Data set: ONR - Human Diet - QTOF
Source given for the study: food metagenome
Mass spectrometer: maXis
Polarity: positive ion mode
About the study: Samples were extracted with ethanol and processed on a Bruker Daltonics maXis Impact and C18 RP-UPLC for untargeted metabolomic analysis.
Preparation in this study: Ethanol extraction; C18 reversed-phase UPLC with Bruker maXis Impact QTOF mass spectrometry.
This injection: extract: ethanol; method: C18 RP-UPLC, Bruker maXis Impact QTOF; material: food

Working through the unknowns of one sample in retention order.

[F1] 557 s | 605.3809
507.4046	100	C31H55O5+ (H3PO4 lost)
508.4114	28
269.1734	15
221.1518	14
133.0997	11
603.4220	10
509.4163	9
149.1343	9
107.0865	7	C8H11+
121.1015	7	C9H13+
ID: Likely the lipid PA 28:2;O (C31H57O9P, [M+H]+). (p = 0.76)

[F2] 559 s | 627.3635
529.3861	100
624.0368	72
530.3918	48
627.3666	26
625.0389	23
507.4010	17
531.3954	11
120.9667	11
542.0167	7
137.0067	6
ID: Tentative composition C31H57NaO9P+.

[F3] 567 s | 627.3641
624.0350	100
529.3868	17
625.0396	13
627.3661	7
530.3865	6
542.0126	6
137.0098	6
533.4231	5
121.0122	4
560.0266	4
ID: Tentative composition C31H57NaO9P+. A better scan would help confirm this. Much of the strong signal is not assigned to this ion.

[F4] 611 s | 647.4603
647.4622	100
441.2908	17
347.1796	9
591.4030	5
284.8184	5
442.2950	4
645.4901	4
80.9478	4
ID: Composition C42H64O3P+; not identified further. A better scan would help confirm this.

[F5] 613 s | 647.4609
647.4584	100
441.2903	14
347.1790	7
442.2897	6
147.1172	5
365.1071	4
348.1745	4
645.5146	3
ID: Tentative composition C42H64O3P+.

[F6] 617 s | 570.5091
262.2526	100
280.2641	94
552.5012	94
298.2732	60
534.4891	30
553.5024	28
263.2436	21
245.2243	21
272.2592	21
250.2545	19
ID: Composition C34H68NO5+; not identified further.

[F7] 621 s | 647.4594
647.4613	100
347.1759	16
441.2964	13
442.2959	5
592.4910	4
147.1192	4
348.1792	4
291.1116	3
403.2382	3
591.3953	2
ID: Composition C42H64O3P+; not identified further. A better scan would help confirm this.

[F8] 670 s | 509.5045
282.2796	100	C18H36NO+
254.2486	95	C16H32NO+
283.2830	24
255.2521	18
271.2734	16
226.2167	15	C14H28NO+
281.2954	13	C18H37N2+
299.3050	13
310.3108	12	C20H40NO+
253.2654	12	C16H33N2+
ID: Tentatively N-[2-(tetradecanoylamino)ethyl]hexadecanamide, CCCCCCCCCCCCCCCC(=O)NCCNC(=O)CCCCCCCCCCCCC or a related isomer (C32H64N2O2, [M+H]+). (p = 0.50).
Structure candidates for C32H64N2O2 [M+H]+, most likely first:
- N-[2-(tetradecanoylamino)ethyl]hexadecanamide, CCCCCCCCCCCCCCCC(=O)NCCNC(=O)CCCCCCCCCCCCC, p=50%
- something else, p=50%
